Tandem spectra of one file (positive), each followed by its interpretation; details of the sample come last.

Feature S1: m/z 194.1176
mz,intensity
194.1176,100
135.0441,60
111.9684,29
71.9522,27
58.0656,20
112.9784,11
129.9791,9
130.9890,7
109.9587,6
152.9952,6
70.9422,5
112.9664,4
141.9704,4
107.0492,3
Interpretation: C11H16NO2+; most likely C11H16NO2 as [M]+. No structure assigned. RT = 224 s

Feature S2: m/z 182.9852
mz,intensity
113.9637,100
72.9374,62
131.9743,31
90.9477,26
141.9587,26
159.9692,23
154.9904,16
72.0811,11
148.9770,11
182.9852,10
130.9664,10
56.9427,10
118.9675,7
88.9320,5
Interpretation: Reads as inorganic or metal-containing ion. RT = 218 s

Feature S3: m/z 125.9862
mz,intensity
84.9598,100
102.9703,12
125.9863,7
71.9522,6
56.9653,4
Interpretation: Probably not a sample metabolite as such: calcium adduct ion, CaC3H4NO2+. RT = 226 s

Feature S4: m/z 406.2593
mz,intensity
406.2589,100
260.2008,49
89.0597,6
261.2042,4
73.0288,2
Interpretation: Ion formula probably C23H36NO5+. A better scan would help confirm this. RT = 238 s.
Peak formulas, by exact mass: 260.2008 C17H26NO+ | 406.2589 precursor

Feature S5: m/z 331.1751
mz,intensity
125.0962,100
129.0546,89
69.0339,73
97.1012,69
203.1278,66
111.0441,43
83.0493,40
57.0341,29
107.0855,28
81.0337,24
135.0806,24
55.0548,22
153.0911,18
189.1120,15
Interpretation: C16H27O7+; most likely C16H26O7 as [M+H]+. No structure assigned. RT = 224 s.
Structure candidates for C16H26O7 [M+H]+, most likely first: 0.19 COC(=O)CCCCCCCC(=O)OC1COC2C(O)COC12 (in silico) | 0.81 other
Peak formulas, by exact mass: 55.0548 C4H7+ | 57.0341 C3H5O+ | 69.0339 C4H5O+ | 81.0337 C5H5O+ | 83.0493 C5H7O+ | 97.1012 C7H13+ | 107.0855 C8H11+ | 111.0441 C6H7O2+ | 125.0962 C8H13O+ | 129.0546 C6H9O3+ | 135.0806 C9H11O+ | 153.0911 C9H13O2+ | 189.1120 C9H17O4+ | 203.1278 C10H19O4+

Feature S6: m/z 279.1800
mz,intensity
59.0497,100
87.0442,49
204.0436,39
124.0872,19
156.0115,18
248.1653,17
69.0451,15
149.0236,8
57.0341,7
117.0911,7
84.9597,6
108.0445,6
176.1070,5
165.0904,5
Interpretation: By mass alone: 117.0911 C6H13O2+, 108.0445 C6H6NO+, 87.0442 C4H7O2+, 69.0451 C3H5N2+, 59.0497 C3H7O+, 57.0341 C3H5O+. RT = 216 s

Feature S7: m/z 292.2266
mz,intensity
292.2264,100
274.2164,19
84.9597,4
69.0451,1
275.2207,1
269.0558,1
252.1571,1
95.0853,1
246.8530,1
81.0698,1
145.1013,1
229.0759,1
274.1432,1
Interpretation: C18H30NO2+; most likely C18H29NO2 as [M+H]+. No structure assigned. RT = 235 s.
Peak formulas, by exact mass: 81.0698 C6H9+ | 95.0853 C7H11+ | 145.1013 C11H13+ | 274.2164 C18H28NO+ | 292.2264 precursor

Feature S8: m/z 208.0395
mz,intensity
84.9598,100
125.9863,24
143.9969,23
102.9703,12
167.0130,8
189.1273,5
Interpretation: Probably not a sample metabolite as such: calcium adduct ion, CaC7H10N3O2+. RT = 215 s

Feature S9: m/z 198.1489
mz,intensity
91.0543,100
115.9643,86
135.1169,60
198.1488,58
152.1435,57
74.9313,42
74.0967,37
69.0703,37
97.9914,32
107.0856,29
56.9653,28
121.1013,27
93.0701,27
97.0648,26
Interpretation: C11H20NO2+; most likely C11H19NO2 as [M+H]+. No structure assigned. RT = 212 s.
Peak formulas, by exact mass: 69.0703 C5H9+ | 74.0967 C4H12N+ | 91.0543 C7H7+ | 93.0701 C7H9+ | 97.0648 C6H9O+ | 107.0856 C8H11+ | 121.1013 C9H13+ | 135.1169 C10H15+ | 152.1435 C10H18N+ | 198.1488 precursor

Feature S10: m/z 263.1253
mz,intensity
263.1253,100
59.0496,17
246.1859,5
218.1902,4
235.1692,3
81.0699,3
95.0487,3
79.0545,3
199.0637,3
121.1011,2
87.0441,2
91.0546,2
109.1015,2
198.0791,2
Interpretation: Ion formula probably C13H20NaO4+. This ion alone may not settle the call. RT = 235 s.
Peak formulas, by exact mass: 59.0496 C3H7O+ | 79.0545 C6H7+ | 81.0699 C6H9+ | 87.0441 C4H7O2+ | 91.0546 C7H7+ | 95.0487 C6H7O+ | 109.1015 C8H13+ | 121.1011 C9H13+ | 263.1253 precursor

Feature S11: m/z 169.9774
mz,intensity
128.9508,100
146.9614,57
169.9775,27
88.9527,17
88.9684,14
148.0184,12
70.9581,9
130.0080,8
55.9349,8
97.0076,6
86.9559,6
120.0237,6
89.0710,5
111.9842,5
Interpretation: Reads as inorganic or metal-containing ion. RT = 213 s

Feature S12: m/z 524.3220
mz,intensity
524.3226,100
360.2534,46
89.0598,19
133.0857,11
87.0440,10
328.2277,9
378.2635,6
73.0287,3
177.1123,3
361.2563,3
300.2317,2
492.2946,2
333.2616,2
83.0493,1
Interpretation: Ion formula probably C28H46NO8+. RT = 245 s.
Peak formulas, by exact mass: 73.0287 C3H5O2+ | 87.0440 C4H7O2+ | 300.2317 C20H30NO+ | 328.2277 C21H30NO2+ | 360.2534 C22H34NO3+ | 378.2635 C22H36NO4+ | 492.2946 C27H42NO7+ | 524.3226 precursor

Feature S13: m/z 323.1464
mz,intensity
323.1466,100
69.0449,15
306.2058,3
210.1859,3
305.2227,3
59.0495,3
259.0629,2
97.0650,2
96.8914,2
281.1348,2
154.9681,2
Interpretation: Formula candidates: C13H27N2O3S2+, score 0.09. By mass alone: 97.0650 C6H9O+, 69.0449 C3H5N2+, 59.0495 C3H7O+. RT = 216 s

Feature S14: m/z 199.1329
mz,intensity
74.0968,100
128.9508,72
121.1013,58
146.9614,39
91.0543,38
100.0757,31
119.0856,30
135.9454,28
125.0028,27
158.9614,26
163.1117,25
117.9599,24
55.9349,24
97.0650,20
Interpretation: Ion formula probably C11H19O3+. This spectrum alone may not be enough to confirm it. Some main peaks are unassigned, so the spectrum may be mixed. RT = 213 s

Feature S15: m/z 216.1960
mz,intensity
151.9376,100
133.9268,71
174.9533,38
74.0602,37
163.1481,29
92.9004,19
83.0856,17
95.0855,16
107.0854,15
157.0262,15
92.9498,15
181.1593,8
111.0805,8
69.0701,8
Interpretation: Composition C12H26NO2+; not identified further. Some main peaks are unassigned, so the spectrum may be mixed. RT = 241 s

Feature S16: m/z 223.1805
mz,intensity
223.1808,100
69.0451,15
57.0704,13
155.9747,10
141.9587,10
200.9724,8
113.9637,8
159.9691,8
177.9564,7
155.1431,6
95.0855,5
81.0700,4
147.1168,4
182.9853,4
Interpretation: Tentatively 1-imidazol-1-yldecan-3-one, CCCCCCCC(=O)CCn1ccnc1 (C13H22N2O, [M+H]+). RT = 240 s

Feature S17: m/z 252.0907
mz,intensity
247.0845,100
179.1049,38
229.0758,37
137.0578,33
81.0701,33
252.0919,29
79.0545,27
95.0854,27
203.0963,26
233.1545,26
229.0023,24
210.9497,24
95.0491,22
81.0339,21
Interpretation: By mass alone: 95.0854 C7H11+, 81.0701 C6H9+, 81.0339 C5H5O+, 79.0545 C6H7+. RT = 239 s

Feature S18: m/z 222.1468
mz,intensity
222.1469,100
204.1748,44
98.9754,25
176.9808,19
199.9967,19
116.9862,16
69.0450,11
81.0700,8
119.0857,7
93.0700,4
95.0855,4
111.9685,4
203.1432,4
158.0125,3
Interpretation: By mass alone: 95.0855 C7H11+, 81.0700 C6H9+. RT = 229 s

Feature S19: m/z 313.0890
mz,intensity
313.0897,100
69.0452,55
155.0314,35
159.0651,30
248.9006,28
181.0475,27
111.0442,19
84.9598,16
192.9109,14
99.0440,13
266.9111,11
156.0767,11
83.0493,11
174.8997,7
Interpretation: C12H18NaO8+; most likely C12H18O8 as [M+Na]+. No structure assigned. RT = 215 s.
Structure candidates for C12H18O8 [M+Na]+, most likely first: 0.17 COC(=O)CCC(=O)OCCOC(=O)CCC(=O)OC | 0.06 2,3-diacetyloxypropyl 2-acetyloxypropanoate, CC(=O)OCC(COC(=O)C(C)OC(C)=O)OC(C)=O | 0.06 2-(2-acetyloxypropanoyloxy)ethyl 2-acetyloxypropanoate, CC(=O)OC(C)C(=O)OCCOC(=O)C(C)OC(C)=O | 0.71 other
Peak formulas, by exact mass: 83.0493 C5H7O+ | 99.0440 C5H7O2+ | 111.0442 C6H7O2+ | 155.0314 C5H8NaO4+ | 159.0651 C7H11O4+ | 181.0475 C7H10NaO4+ | 313.0897 precursor

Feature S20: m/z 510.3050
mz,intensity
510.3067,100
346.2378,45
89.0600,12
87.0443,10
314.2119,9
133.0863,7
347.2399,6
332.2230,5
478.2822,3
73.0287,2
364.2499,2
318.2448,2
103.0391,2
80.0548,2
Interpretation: Formula candidates: C27H44NO8+, score 0.65. If C27H44NO8+: fragments: 478.2822 C26H40NO7+, 364.2499 C21H34NO4+, 346.2378 C21H32NO3+, 332.2230 C20H30NO3+, 314.2119 C20H28NO2+, 87.0443 C4H7O2+, 73.0287 C3H5O2+. RT = 232 s

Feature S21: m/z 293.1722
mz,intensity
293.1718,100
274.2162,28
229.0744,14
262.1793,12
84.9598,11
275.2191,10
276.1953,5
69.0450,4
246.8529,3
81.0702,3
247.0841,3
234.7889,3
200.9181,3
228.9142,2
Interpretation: Ion formula probably C15H26NaO4+. A better scan would help confirm this. RT = 234 s

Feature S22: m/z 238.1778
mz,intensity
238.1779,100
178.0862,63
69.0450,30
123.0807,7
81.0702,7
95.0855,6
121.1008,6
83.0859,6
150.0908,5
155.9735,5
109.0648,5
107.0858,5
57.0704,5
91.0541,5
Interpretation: Composition C12H25NNaO2+; not identified further. This ion alone may not settle the call. RT = 241 s

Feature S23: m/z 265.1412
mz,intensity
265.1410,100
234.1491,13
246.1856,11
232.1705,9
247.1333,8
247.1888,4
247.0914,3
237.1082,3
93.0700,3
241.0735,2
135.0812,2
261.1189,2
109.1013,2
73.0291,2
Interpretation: Composition C13H22NaO4+; not identified further. This ion alone may not settle the call. RT = 222 s

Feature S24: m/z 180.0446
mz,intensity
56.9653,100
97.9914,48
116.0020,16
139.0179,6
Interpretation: Probably not a sample metabolite as such: calcium adduct ion, CaC6H10N3O+. RT = 215 s

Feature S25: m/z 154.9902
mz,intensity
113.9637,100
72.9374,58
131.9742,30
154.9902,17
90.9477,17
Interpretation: Reads as inorganic or metal-containing ion. RT = 234 s

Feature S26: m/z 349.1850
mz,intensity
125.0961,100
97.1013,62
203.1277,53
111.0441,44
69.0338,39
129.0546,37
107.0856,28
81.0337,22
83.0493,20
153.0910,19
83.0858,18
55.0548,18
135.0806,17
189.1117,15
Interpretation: Ion formula probably C16H29O8+. RT = 222 s.
Peak formulas, by exact mass: 55.0548 C4H7+ | 69.0338 C4H5O+ | 81.0337 C5H5O+ | 83.0493 C5H7O+ | 83.0858 C6H11+ | 97.1013 C7H13+ | 107.0856 C8H11+ | 111.0441 C6H7O2+ | 125.0961 C8H13O+ | 129.0546 C6H9O3+ | 135.0806 C9H11O+ | 153.0910 C9H13O2+ | 189.1117 C9H17O4+ | 203.1277 C10H19O4+

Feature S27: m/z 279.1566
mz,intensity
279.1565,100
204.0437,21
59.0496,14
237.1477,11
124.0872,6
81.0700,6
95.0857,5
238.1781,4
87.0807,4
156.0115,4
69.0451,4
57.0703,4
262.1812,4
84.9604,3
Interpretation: Composition C14H24NaO4+; not identified further. This ion alone may not settle the call. RT = 241 s

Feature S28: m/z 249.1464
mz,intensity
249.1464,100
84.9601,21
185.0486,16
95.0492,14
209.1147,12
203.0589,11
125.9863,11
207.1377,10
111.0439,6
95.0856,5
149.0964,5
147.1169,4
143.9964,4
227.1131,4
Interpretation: Ion formula probably C13H22NaO3+. RT = 225 s

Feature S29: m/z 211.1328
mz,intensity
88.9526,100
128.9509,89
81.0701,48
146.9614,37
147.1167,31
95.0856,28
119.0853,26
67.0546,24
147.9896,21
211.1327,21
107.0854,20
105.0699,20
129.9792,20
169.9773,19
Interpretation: Ion formula probably C12H19O3+. RT = 243 s.
Peak formulas, by exact mass: 67.0546 C5H7+ | 81.0701 C6H9+ | 95.0856 C7H11+ | 105.0699 C8H9+ | 107.0854 C8H11+ | 119.0853 C9H11+ | 147.1167 C11H15+ | 211.1327 precursor

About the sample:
Instrument: Q Exactive
Run type: blank
Method: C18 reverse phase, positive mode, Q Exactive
Dataset: ONR Primary - plasma
